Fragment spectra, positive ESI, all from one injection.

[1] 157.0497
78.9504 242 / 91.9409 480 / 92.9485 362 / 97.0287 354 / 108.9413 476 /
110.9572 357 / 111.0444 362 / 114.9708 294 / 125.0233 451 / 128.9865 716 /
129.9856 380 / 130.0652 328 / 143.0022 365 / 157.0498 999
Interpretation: Mass differences fit CH4O to 125.0233, CH2O2 to 111.0444, C2H4O2 to 97.0287. By mass alone: 125.0233 C6H5O3+, 111.0444 C6H7O2+, 97.0287 C5H5O2+. No formula scored well. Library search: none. The spectrum may be mixed. Elutes at 4.2 min. Energy setting: 40.

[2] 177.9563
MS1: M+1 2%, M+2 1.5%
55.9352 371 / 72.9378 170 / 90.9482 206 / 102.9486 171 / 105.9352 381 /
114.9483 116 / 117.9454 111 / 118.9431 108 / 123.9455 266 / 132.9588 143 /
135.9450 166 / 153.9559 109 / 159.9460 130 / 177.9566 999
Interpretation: Likely inorganic or metal-containing ion. Elutes at 4.2 min. Energy setting: 40.

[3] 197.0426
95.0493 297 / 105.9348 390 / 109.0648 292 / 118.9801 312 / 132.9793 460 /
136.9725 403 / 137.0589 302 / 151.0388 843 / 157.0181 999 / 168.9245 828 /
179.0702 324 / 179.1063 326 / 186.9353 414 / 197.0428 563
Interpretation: By mass alone: 109.0648 C7H9O+, 95.0493 C6H7O+. No formula scored well. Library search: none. The spectrum may be mixed. Elutes at 4.2 min. Energy setting: 40.

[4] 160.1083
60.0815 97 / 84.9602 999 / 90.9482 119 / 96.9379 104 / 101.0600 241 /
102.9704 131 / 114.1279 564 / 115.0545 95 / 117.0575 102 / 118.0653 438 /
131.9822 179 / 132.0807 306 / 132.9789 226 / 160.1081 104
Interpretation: Tentative composition C6H14N3O2+. The call may need more than this one scan. The spectrum may be mixed. Elutes at 4.2 min. Energy setting: 40.

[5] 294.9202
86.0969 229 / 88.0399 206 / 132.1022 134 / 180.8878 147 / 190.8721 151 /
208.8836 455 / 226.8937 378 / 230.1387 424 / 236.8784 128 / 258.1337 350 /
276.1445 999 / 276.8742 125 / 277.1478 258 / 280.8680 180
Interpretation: Likely inorganic or metal-containing ion. A better scan would help confirm this. The spectrum may be mixed. Elutes at 4.3 min. Energy setting: 40.

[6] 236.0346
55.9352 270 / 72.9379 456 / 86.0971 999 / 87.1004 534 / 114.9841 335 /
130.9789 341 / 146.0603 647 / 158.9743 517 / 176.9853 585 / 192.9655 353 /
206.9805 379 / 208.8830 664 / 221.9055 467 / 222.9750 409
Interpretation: Likely inorganic or metal-containing ion. The spectrum may be mixed. Elutes at 4.3 min. Energy setting: 40.

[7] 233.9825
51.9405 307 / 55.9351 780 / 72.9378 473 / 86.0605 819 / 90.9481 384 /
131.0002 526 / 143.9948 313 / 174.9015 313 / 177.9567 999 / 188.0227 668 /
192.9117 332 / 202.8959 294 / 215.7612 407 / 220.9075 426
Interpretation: Likely inorganic or metal-containing ion. The spectrum may be mixed. Elutes at 4.3 min. Energy setting: 40.

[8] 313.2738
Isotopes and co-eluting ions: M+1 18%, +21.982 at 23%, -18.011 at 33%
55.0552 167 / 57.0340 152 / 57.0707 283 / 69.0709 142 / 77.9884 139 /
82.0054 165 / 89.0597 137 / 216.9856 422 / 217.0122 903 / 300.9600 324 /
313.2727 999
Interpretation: By mass alone: 89.0597 C4H9O2+, 57.0707 C4H9+, 57.0340 C3H5O+. No formula scored well. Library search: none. Elutes at 4.3 min. Energy setting: 40.

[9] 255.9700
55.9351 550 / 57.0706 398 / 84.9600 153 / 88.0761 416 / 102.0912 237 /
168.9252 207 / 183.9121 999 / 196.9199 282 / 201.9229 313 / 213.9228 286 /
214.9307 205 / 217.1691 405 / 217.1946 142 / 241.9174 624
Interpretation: Likely inorganic or metal-containing ion. The spectrum may be mixed. Elutes at 4.3 min. Energy setting: 40.

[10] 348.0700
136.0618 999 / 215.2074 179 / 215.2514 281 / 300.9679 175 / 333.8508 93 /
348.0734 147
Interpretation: Tentative composition C10H15N5O7P+. Elutes at 4.3 min. Energy setting: 40.
Assigned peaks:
- 348.0734 precursor
- 136.0618 C5H6N5+
Possible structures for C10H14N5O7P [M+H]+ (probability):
- 28% 2'-Adenylic acid, Nc1ncnc2c1ncn2C1OC(CO)C(O)C1OP(=O)(O)O
- 72% something else

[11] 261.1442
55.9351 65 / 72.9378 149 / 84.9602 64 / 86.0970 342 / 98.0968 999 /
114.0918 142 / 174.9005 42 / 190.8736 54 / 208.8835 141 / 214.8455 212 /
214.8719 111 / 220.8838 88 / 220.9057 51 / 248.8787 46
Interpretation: By mass alone: 114.0918 C6H12NO+, 98.0968 C6H12N+, 86.0970 C5H12N+. Ranked ion formulas (unconfirmed): C11H21N2O5+ (40% of fragment height). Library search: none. The spectrum may be mixed. Elutes at 4.3 min. Energy setting: 40.

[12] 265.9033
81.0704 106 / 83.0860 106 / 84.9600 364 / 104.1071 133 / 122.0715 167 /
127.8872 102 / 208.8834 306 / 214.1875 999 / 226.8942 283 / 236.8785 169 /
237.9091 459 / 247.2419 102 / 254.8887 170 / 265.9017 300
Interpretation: Likely inorganic or metal-containing ion. The spectrum may be mixed. Elutes at 4.3 min. Energy setting: 40.

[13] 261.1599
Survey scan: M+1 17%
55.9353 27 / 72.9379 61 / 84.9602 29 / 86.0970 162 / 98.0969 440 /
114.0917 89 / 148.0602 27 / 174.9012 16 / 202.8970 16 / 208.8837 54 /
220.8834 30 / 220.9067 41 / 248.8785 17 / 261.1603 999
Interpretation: Tentative composition C15H21N2O2+. The call may need more than this one scan. Elutes at 4.3 min. Energy setting: 40.
Assigned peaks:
- 261.1603 precursor
- 114.0917 C6H12NO+
- 98.0969 C6H12N+
- 86.0970 C5H12N+

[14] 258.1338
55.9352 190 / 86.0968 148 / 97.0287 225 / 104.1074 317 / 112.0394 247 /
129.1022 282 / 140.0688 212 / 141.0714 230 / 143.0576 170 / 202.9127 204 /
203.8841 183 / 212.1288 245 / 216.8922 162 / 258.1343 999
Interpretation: Ion formula C12H20NO5+; adduct and structure open. This ion alone may not settle the call. The spectrum may be mixed. Elutes at 4.3 min. Energy setting: 40.

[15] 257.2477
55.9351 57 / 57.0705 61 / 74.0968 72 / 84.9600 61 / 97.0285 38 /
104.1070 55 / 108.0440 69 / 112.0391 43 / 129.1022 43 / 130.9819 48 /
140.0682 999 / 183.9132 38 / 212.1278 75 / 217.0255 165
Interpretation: By mass alone: 57.0705 C4H9+. No formula scored well. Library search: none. The spectrum may be mixed. Elutes at 4.3 min. Energy setting: 40.

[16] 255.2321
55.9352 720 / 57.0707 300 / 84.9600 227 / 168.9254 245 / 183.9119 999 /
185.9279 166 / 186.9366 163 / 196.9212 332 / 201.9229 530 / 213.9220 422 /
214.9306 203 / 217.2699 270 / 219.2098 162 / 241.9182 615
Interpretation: Tentative composition C16H31O2+. The call may need more than this one scan. Much of the strong signal is not assigned to this ion. The spectrum may be mixed. Elutes at 4.3 min. Energy setting: 40.

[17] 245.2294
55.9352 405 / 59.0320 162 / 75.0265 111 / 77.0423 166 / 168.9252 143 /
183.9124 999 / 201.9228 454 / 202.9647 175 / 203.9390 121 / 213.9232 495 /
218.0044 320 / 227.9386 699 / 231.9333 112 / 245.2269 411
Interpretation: No formula scored well. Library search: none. The spectrum may be mixed. Elutes at 4.3 min. Energy setting: 40.

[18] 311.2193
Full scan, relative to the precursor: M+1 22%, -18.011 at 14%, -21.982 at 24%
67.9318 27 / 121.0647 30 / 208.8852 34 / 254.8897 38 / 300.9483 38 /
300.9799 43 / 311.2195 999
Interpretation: Tentative composition C16H32NaO4+. This ion alone may not settle the call. Elutes at 4.3 min. Energy setting: 40.

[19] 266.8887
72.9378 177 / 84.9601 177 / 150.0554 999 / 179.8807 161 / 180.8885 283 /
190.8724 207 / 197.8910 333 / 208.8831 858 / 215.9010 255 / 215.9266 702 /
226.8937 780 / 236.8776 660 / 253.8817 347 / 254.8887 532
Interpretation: Likely inorganic or metal-containing ion. The spectrum may be mixed. Elutes at 4.3 min. Energy setting: 40.

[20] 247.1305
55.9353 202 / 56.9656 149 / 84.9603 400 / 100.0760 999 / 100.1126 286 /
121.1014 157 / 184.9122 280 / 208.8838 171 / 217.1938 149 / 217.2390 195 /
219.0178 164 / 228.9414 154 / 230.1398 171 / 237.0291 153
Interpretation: By mass alone: 121.1014 C9H13+, 100.1126 C6H14N+, 100.0760 C5H10NO+. No formula scored well. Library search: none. The spectrum may be mixed. Elutes at 4.3 min. Energy setting: 40.

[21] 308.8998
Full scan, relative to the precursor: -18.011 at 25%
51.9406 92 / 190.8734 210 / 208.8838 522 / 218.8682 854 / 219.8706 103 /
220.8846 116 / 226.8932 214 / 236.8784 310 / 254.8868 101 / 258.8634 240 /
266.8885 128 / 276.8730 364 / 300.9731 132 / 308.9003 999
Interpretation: Likely inorganic or metal-containing ion. Elutes at 4.3 min. Energy setting: 40.

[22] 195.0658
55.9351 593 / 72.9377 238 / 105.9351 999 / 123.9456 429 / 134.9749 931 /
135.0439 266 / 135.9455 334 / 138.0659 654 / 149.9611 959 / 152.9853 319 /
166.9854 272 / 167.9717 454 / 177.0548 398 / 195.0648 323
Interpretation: Mass differences fit H2O to 177.0548. No formula scored well. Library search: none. The spectrum may be mixed. Elutes at 4.3 min. Energy setting: 40.

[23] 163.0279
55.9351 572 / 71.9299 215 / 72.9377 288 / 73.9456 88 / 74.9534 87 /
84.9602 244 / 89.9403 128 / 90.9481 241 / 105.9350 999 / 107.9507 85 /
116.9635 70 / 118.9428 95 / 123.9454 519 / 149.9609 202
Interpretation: Likely inorganic or metal-containing ion. The spectrum may be mixed. Elutes at 4.3 min. Energy setting: 40.

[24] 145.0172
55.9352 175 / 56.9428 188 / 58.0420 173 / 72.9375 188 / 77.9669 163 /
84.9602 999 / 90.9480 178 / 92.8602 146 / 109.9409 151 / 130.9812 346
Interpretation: Likely inorganic or metal-containing ion. The spectrum may be mixed. Elutes at 4.3 min. Energy setting: 40.

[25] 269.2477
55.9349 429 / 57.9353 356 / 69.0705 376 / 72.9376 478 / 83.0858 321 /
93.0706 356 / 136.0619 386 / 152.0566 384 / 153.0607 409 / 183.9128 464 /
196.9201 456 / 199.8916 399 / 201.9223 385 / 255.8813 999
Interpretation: By mass alone: 83.0858 C6H11+, 69.0705 C5H9+. No formula scored well. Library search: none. The spectrum may be mixed. Elutes at 4.3 min. Energy setting: 40.

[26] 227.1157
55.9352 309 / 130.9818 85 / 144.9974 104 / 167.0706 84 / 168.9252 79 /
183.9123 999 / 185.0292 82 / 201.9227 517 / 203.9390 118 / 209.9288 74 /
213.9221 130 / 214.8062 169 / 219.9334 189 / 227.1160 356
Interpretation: Ion formula C12H16N2NaO+; adduct and structure open. This ion alone may not settle the call. Much of the strong signal is not assigned to this ion. The spectrum may be mixed. Elutes at 4.3 min. Energy setting: 40.

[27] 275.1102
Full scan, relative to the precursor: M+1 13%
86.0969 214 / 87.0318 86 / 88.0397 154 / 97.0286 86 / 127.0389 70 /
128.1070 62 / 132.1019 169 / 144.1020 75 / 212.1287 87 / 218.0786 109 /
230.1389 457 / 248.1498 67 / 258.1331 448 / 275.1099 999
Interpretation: By mass alone: 144.1020 C7H14NO2+, 97.0286 C5H5O2+, 88.0397 C3H6NO2+, 86.0969 C5H12N+. No formula scored well. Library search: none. Elutes at 4.3 min. Energy setting: 40.

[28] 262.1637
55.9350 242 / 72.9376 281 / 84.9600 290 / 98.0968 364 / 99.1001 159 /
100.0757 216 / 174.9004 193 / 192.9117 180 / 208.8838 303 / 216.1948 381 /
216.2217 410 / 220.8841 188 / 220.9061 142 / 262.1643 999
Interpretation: By mass alone: 100.0757 C5H10NO+, 98.0968 C6H12N+. No formula scored well. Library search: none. The spectrum may be mixed. Elutes at 4.3 min. Energy setting: 40.

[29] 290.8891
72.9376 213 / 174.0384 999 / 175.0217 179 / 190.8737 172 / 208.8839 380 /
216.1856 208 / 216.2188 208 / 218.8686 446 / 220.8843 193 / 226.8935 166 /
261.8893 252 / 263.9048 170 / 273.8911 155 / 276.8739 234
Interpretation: Likely inorganic or metal-containing ion. The spectrum may be mixed. Elutes at 4.3 min. Energy setting: 40.

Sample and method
Source: Triticum aestivum
Acquired on: Thermo Q Exactive HF-X Orbitrap
Run details: method: positive polarity, C18; material: grain; strain: Zhoumai 22; extract: 80% methanol; cultivar: ZM22; chromatography: Reversed phase; Thermo Hypersil GOLD C18 (100 x 2.1mm, 1.9um)
Project: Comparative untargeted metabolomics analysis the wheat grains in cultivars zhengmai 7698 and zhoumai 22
